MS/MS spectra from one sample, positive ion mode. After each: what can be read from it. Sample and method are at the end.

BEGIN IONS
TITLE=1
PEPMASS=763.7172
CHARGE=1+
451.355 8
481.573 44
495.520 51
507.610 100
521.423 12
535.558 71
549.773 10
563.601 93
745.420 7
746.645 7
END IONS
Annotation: Ion formula probably C49H95O5+. This scan alone may not settle the call. Retention 4224 s.

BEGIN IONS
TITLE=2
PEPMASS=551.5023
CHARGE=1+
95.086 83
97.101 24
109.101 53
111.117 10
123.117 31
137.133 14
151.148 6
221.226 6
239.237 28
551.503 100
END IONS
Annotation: Ion formula C35H67O4+; adduct and structure open. Likely class: Glycerolipids. Estimated probability 1.00. Retention 4247 s.
Peak formulas, by exact mass: 551.503: C35H67O4+ precursor; 239.237: C16H31O+; 221.226: C16H29+; 151.148: C11H19+; 137.133: C10H17+; 123.117: C9H15+; 111.117: C8H15+; 109.101: C8H13+; 97.101: C7H13+; 95.086: C7H11+

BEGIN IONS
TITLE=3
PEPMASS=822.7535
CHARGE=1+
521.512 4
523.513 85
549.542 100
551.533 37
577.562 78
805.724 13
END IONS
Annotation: Ion formula C51H100NO6+; adduct and structure open. This scan alone may not settle the call. Retention 4196 s.

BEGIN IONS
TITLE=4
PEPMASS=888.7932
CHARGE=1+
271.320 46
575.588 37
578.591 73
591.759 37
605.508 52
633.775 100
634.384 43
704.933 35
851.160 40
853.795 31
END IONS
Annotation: Ion formula probably C56H104NO6+. The selected precursor is its M+2 isotope peak. Retention 4187 s.

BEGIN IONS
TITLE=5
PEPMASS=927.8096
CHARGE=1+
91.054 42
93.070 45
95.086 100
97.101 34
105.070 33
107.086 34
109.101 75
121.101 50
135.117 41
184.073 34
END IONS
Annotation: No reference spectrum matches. Formula: undetermined. Fragments with one fitting formula: 135.117 C10H15+, 121.101 C9H13+, 109.101 C8H13+, 107.086 C8H11+, 105.070 C8H9+, 97.101 C7H13+, 95.086 C7H11+, 93.070 C7H9+, 91.054 C7H7+. Possible markers: 91.054 (benzyl or tropylium). Retention 4188 s.

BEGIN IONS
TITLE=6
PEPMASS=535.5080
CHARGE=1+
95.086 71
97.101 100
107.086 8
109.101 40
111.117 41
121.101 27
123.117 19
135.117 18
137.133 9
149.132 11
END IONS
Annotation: Ion formula probably C35H67O3+. Estimated probability 0.58. Retention 4216 s.
Peak formulas, by exact mass: 149.132: C11H17+; 137.133: C10H17+; 135.117: C10H15+; 123.117: C9H15+; 121.101: C9H13+; 111.117: C8H15+; 109.101: C8H13+; 107.086: C8H11+; 97.101: C7H13+; 95.086: C7H11+

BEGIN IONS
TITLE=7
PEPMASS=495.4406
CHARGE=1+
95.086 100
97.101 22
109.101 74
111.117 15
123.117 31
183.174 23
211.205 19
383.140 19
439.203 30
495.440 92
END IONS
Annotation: Ion formula probably C31H59O4+. Retention 4223 s.
Peak formulas, by exact mass: 495.440: C31H59O4+ precursor; 211.205: C14H27O+; 183.174: C12H23O+; 123.117: C9H15+; 111.117: C8H15+; 109.101: C8H13+; 97.101: C7H13+; 95.086: C7H11+

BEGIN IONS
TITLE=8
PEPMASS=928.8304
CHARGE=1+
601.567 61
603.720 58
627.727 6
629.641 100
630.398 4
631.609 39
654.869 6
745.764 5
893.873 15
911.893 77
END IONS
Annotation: Ion formula C59H110NO6+; adduct and structure open. This scan alone may not settle the call. Retention 4247 s.

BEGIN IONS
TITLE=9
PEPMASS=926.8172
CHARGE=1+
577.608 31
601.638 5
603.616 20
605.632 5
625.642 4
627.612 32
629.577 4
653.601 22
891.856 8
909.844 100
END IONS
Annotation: Ion formula probably C59H108NO6+. Retention 4229 s.

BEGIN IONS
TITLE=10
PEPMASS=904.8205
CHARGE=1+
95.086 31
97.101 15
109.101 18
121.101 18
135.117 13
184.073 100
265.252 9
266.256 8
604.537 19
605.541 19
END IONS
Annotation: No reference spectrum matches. Formula: undetermined. Fragments with one fitting formula: 135.117 C10H15+, 121.101 C9H13+, 109.101 C8H13+, 97.101 C7H13+, 95.086 C7H11+. Retention 4230 s.

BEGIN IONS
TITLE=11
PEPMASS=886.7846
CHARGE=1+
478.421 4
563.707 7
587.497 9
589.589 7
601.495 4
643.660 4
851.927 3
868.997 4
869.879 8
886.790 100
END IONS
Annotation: Ion formula probably C56H104NO6+. Retention 4177 s.

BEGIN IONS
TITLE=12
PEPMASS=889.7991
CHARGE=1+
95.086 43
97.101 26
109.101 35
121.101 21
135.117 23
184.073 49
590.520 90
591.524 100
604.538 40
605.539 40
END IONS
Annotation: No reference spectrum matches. Formula: undetermined. Fragments with one fitting formula: 135.117 C10H15+, 121.101 C9H13+, 109.101 C8H13+, 97.101 C7H13+, 95.086 C7H11+. Retention 4211 s.

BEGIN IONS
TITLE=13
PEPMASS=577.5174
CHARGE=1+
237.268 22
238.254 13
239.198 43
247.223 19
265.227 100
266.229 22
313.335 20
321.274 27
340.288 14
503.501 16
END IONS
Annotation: Ion formula C37H69O4+; adduct and structure open. This scan alone may not settle the call. Retention 4202 s.

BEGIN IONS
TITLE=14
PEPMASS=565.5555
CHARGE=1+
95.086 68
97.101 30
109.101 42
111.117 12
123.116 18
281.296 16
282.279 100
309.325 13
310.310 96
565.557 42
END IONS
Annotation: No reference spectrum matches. Formula: undetermined. Fragments with one fitting formula: 123.116 C9H15+, 111.117 C8H15+, 109.101 C8H13+, 97.101 C7H13+, 95.086 C7H11+. Retention 4185 s.

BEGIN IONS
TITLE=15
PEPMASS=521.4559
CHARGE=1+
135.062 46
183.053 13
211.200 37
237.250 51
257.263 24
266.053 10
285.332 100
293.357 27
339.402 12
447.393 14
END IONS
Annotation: Ion formula C33H61O4+; adduct and structure open. This scan alone may not settle the call. Retention 4213 s.

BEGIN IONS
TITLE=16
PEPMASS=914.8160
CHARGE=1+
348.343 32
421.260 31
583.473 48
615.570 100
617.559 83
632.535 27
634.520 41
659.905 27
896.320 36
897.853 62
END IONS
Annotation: Ion formula C58H108NO6+; adduct and structure open. Retention 4226 s.

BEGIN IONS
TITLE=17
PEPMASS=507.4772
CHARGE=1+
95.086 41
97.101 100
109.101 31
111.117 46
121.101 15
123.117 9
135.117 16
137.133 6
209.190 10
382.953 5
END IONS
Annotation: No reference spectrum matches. Ranked ion formulas (unconfirmed): C33H63O3+ (score 0.81, explains 68%). If right, neutral C33H62O3, [M+H]+. Assuming C33H63O3+: assigned ions: 209.190 C14H25O+, 135.117 C10H15+, 123.117 C9H15+, 121.101 C9H13+, 111.117 C8H15+, 109.101 C8H13+, 97.101 C7H13+, 95.086 C7H11+. Retention 4178 s.

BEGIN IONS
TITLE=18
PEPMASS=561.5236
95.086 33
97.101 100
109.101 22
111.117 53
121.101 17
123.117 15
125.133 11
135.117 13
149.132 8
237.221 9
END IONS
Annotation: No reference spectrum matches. Ranked ion formulas (unconfirmed): C37H69O3+ (score 0.87, explains 100%). Assuming C37H69O3+: fragments: 237.221 C16H29O+, 149.132 C11H17+, 135.117 C10H15+, 125.133 C9H17+, 123.117 C9H15+, 121.101 C9H13+, 111.117 C8H15+, 109.101 C8H13+, 97.101 C7H13+, 95.086 C7H11+. Retention 4224 s.

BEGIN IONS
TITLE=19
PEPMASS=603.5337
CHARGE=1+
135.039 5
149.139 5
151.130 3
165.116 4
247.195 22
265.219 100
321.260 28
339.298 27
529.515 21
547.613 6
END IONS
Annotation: Ion formula C39H71O4+; adduct and structure open. This scan alone may not settle the call. Retention 4193 s.

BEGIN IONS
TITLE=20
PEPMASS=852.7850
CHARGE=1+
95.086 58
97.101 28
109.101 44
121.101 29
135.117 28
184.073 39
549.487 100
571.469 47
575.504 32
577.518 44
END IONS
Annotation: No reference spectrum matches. Formula: undetermined. Fragments with one fitting formula: 135.117 C10H15+, 121.101 C9H13+, 109.101 C8H13+, 97.101 C7H13+, 95.086 C7H11+. Retention 4194 s.

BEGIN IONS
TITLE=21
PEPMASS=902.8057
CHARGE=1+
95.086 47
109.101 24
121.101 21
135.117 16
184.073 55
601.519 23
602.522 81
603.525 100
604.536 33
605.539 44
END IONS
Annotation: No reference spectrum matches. Formula: undetermined. Fragments with one fitting formula: 135.117 C10H15+, 121.101 C9H13+, 109.101 C8H13+, 95.086 C7H11+. Retention 4199 s.

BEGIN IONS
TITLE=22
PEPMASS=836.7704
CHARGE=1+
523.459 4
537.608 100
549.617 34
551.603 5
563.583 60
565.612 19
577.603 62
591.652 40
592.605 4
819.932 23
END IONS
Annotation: Ion formula C52H102NO6+; adduct and structure open. This scan alone may not settle the call. Retention 4205 s.

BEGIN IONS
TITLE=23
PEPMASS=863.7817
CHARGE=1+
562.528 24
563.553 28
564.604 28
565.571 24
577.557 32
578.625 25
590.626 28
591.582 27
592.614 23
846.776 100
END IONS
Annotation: Ion formula probably C53H103N2O6+. This ion alone may not settle the call. Estimated probability 0.81. Retention 4185 s.
Peak formulas, by exact mass: 846.776: C53H102N2O5+•; 591.582: C38H75N2O2+; 590.626: C40H80NO+; 578.625: C39H80NO+; 577.557: C38H73O3+; 563.553: C36H71N2O2+

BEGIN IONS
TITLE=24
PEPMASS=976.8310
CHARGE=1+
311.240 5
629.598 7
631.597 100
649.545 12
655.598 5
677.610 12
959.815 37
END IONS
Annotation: Ion formula C63H110NO6+; adduct and structure open. This scan alone may not settle the call. Retention 4223 s.

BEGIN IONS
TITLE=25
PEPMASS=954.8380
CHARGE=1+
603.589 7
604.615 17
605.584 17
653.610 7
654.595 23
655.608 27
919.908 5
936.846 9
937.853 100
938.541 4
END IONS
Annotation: Ion formula probably C61H110NO6+. The selected precursor is its M+2 isotope peak. Retention 4227 s.

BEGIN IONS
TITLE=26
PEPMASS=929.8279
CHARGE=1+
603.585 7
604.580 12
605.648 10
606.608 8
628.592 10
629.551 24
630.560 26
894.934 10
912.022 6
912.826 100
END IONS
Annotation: Ion formula probably C58H109N2O6+. This ion alone may not settle the call. Estimated probability 0.64. Retention 4215 s.
Peak formulas, by exact mass: 912.826: C58H108N2O5+•; 630.560: C41H74O4+•; 629.551: C41H73O4+; 628.592: C41H76N2O2+•; 603.585: C39H75N2O2+

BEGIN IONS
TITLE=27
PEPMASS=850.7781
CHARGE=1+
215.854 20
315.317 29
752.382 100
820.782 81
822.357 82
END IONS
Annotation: Ion formula probably C53H102NO6+. The selected precursor is its M+2 isotope peak. Retention 4215 s.

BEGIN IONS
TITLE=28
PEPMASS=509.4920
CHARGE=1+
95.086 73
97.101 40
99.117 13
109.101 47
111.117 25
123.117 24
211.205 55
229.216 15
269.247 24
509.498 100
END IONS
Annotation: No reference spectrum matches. Ranked ion formulas (unconfirmed): C33H65O3+ (score 0.88, explains 80%). If right, neutral C33H64O3, [M+H]+. Assuming C33H65O3+: peaks explained: 269.247 C17H33O2+, 229.216 C14H29O2+, 211.205 C14H27O+, 123.117 C9H15+, 111.117 C8H15+, 109.101 C8H13+, 99.117 C7H15+, 97.101 C7H13+, 95.086 C7H11+. Retention 4219 s.

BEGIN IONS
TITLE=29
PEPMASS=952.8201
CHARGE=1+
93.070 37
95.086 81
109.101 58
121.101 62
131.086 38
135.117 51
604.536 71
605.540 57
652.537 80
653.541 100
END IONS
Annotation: Ion formula C61H108NO6+; adduct and structure open. Likely class: Glycerolipids. The selected precursor is its M+2 isotope peak. Estimated probability 0.90. Retention 4200 s.

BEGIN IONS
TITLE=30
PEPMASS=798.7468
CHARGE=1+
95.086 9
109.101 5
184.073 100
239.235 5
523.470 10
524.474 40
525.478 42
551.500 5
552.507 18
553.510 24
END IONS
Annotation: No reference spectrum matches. Formula: undetermined. Fragments with one fitting formula: 109.101 C8H13+, 95.086 C7H11+. Retention 4186 s.

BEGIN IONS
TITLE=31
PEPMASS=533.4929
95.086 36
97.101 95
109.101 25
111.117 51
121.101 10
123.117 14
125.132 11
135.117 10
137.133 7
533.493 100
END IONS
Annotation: Ion formula probably C35H65O3+. Estimated probability 0.71. Retention 4230 s.
Peak formulas, by exact mass: 533.493: C35H65O3+ precursor; 137.133: C10H17+; 135.117: C10H15+; 125.132: C9H17+; 123.117: C9H15+; 121.101: C9H13+; 111.117: C8H15+; 109.101: C8H13+; 97.101: C7H13+; 95.086: C7H11+

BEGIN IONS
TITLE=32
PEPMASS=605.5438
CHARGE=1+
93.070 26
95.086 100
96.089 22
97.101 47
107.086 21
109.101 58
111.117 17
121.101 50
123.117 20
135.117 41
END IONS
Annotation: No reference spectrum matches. Formula: undetermined. Fragments with one fitting formula: 135.117 C10H15+, 123.117 C9H15+, 121.101 C9H13+, 111.117 C8H15+, 109.101 C8H13+, 107.086 C8H11+, 97.101 C7H13+, 95.086 C7H11+, 93.070 C7H9+. Retention 4245 s.

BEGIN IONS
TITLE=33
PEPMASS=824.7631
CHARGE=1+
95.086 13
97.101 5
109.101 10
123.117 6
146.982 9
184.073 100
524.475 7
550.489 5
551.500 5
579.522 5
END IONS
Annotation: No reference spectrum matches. Formula: undetermined. Fragments with one fitting formula: 123.117 C9H15+, 109.101 C8H13+, 97.101 C7H13+, 95.086 C7H11+. Retention 4181 s.

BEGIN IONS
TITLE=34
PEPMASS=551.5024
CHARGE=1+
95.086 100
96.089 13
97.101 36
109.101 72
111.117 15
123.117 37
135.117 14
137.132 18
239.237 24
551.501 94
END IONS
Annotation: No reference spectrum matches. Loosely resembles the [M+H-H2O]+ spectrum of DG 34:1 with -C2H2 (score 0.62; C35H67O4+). Ranked ion formulas (unconfirmed): C35H67O4+ (score 0.69, explains 79%). Assuming C35H67O4+: fragment formulas: 239.237 C16H31O+, 137.132 C10H17+, 135.117 C10H15+, 123.117 C9H15+, 111.117 C8H15+, 109.101 C8H13+, 97.101 C7H13+, 95.086 C7H11+. Retention 4189 s.

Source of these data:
Species: Homo sapiens
Instrument: LTQ Orbitrap Velos
Study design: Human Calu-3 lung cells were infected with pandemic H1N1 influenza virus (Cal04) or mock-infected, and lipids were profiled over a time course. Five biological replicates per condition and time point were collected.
Sample metadata: material: cultured lung cells, lipid extract; treatment: mock infection; strain: Calu-3; time: 36 h; method: lipidomics LC-MS/MS, positive mode, C18 column, LTQ Orbitrap Velos; extract: MPLEx chloroform/methanol, organic phase (lipids)
Dataset: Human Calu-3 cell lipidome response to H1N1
